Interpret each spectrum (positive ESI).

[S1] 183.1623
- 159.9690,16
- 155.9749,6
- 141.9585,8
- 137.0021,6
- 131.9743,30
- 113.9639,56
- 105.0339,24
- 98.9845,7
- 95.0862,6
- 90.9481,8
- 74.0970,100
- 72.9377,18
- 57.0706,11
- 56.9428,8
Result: Low-mass fragments fit 74.0970 C4H12N+. Retention 9.3 min.

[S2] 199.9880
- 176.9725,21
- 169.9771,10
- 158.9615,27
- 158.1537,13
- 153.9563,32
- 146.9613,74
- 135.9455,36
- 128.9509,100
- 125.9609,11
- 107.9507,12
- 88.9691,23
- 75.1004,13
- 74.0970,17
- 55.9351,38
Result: Likely inorganic or metal-containing ion. Retention 9.2 min.

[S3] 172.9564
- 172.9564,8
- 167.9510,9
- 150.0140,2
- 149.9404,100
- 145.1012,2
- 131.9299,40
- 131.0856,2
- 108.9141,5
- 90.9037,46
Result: Likely inorganic or metal-containing ion. Retention 9.3 min.

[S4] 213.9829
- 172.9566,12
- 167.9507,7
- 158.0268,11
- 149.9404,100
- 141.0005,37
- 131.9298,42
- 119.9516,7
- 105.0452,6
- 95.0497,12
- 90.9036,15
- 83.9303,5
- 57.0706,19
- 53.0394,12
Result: Likely inorganic or metal-containing ion. A better scan would help confirm this. Retention 9.3 min.

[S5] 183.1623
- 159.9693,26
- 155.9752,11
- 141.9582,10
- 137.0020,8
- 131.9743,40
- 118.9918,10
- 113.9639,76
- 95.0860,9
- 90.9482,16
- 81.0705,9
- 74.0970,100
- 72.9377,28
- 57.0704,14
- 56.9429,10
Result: Low-mass fragments fit 74.0970 C4H12N+. Retention 9.5 min.

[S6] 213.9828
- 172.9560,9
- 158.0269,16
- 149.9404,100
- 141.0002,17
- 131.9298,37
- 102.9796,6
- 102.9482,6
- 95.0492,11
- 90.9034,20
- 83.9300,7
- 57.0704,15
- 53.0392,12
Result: Likely inorganic or metal-containing ion. A better scan would help confirm this. Retention 9.4 min.

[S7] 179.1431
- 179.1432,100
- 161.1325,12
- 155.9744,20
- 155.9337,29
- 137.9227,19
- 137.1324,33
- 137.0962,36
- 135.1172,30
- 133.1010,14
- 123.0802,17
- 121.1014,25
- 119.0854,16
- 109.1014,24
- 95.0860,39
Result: Ion C12H19O+, likely [M+H]+ of C12H18O; structure open. Retention 9.3 min.
Peak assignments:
95.0860 C7H11+ (C5H8O lost)
109.1014 C8H13+ (C4H6O lost)
119.0854 C9H11+ (C3H8O lost)
121.1014 C9H13+ (C3H6O lost)
123.0802 C8H11O+ (C4H8 lost)
133.1010 C10H13+ (C2H6O lost)
135.1172 C10H15+ (C2H4O lost)
137.0962 C9H13O+ (C3H6 lost)
137.1324 C10H17+ (C2H2O lost)
161.1325 C12H17+ (H2O lost)
179.1432 C12H19O+ precursor

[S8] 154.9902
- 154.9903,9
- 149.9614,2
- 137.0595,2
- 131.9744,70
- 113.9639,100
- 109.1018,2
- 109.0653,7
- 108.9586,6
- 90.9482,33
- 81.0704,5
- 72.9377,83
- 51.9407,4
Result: Likely inorganic or metal-containing ion. Retention 9.4 min.

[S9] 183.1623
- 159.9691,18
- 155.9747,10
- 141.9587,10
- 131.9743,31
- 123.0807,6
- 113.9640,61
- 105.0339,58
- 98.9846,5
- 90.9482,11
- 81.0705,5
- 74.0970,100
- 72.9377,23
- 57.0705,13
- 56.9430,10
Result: Low-mass fragments fit 74.0970 C4H12N+. Retention 9.2 min.

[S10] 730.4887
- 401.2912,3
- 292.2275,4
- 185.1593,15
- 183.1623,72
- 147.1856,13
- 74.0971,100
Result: Ranked ion formulas (unconfirmed): C42H68NO9+, score 0.69. The first would be C42H67NO9 as [M+H]+. Low-mass fragments fit 74.0971 C4H12N+. Retention 9.6 min.

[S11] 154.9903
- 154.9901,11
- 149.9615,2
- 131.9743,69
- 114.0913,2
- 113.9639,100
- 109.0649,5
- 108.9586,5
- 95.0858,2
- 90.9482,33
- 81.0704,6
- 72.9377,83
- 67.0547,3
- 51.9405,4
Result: Likely inorganic or metal-containing ion. Retention 9.5 min.

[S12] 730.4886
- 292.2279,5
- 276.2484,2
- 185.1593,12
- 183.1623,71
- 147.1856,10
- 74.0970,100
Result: Ranked ion formulas (unconfirmed): C42H68NO9+, score 0.57. The first would be C42H67NO9 as [M+H]+. If C42H68NO9+: assigned ions: 292.2279 C18H30NO2+, 74.0970 C4H12N+. Retention 9.8 min.

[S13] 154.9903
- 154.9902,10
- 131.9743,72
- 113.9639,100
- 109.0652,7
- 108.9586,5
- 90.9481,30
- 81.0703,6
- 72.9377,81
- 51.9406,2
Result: Likely inorganic or metal-containing ion. Retention 9.6 min.

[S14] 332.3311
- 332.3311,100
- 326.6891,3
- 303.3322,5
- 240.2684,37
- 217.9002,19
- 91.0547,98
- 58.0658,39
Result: Likely Benzyl-dimethyl-tetradecylammonium, CCCCCCCCCCCCCC[N+](C)(C)Cc1ccccc1 or a close isomer (C23H42N, [M]+). Likely class: Benzene and substituted derivatives. Retention 9.6 min.
Candidates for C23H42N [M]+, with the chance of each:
Benzyl-dimethyl-tetradecylammonium, CCCCCCCCCCCCCC[N+](C)(C)Cc1ccccc1, p=0.79
not listed, p=0.21
Peak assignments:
58.0658 C3H8N+
91.0547 C7H7+
240.2684 C16H34N+ (C7H8 lost)
332.3311 C23H42N+ precursor

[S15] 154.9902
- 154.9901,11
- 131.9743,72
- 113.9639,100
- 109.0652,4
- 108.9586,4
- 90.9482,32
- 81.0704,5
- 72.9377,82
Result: Likely inorganic or metal-containing ion. Retention 9.7 min.

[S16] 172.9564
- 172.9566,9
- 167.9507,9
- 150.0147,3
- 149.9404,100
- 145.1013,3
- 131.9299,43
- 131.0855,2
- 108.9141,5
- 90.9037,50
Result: Likely inorganic or metal-containing ion. Retention 9.2 min.

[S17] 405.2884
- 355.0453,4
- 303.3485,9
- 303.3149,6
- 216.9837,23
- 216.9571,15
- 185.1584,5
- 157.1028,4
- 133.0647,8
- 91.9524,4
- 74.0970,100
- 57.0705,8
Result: Low-mass fragments fit 133.0647 C9H9O+, 74.0970 C4H12N+, 57.0705 C4H9+. Retention 9.6 min.

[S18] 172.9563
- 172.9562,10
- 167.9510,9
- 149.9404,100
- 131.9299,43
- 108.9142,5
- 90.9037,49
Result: Likely inorganic or metal-containing ion. Retention 9.7 min.

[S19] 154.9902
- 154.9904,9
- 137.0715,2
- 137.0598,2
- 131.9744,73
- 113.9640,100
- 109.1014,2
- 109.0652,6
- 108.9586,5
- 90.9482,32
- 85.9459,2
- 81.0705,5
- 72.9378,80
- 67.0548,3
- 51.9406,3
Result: Likely inorganic or metal-containing ion. Retention 9.2 min.

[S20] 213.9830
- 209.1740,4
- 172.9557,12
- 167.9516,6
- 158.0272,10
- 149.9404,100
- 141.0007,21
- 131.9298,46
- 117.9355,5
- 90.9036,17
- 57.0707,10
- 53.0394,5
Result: Likely inorganic or metal-containing ion. A better scan would help confirm this. Retention 9.5 min.

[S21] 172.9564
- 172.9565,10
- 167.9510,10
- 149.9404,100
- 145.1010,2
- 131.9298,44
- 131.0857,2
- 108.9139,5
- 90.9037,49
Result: Likely inorganic or metal-containing ion. Retention 9.6 min.

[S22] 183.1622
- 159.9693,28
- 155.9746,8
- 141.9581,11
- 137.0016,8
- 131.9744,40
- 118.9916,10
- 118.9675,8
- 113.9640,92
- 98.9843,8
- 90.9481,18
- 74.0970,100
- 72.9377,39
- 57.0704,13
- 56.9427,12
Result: Low-mass fragments fit 74.0970 C4H12N+. Retention 9.7 min.

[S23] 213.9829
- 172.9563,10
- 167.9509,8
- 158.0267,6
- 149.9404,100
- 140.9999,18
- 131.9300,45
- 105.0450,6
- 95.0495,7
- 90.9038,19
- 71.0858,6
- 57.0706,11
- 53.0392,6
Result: Likely inorganic or metal-containing ion. A better scan would help confirm this. Retention 9.6 min.

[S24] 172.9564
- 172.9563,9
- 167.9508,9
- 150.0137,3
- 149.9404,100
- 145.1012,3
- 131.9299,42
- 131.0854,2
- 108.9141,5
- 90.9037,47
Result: Likely inorganic or metal-containing ion. Retention 9.4 min.

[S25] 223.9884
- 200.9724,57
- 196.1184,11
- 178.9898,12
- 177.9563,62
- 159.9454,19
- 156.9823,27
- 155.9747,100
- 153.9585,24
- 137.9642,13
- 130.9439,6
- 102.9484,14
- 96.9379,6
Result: Likely inorganic or metal-containing ion. Retention 9.5 min.

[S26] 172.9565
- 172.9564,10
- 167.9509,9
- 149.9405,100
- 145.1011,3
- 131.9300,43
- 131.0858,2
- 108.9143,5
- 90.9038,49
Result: Likely inorganic or metal-containing ion. Retention 9.5 min.

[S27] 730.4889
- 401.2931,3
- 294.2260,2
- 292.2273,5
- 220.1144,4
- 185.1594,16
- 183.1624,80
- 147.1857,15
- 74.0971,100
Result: Ranked ion formulas (unconfirmed): C42H68NO9+, score 0.49. Low-mass fragments fit 74.0971 C4H12N+. Retention 9.3 min.

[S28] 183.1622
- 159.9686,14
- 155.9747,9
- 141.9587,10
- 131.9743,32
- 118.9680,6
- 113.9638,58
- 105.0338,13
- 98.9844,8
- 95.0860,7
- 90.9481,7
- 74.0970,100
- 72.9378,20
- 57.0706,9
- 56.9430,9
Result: Low-mass fragments fit 74.0970 C4H12N+. Retention 9.4 min.

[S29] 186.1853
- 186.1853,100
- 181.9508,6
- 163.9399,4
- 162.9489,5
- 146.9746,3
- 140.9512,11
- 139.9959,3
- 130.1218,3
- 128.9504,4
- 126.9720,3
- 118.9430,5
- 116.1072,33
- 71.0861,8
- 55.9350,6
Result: Ion C11H24NO+, likely [M+H]+ of C11H23NO; structure open. Retention 9.4 min.

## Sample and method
Source given for the study: environmental samples
Mass spectrometer: Q Exactive
Preparation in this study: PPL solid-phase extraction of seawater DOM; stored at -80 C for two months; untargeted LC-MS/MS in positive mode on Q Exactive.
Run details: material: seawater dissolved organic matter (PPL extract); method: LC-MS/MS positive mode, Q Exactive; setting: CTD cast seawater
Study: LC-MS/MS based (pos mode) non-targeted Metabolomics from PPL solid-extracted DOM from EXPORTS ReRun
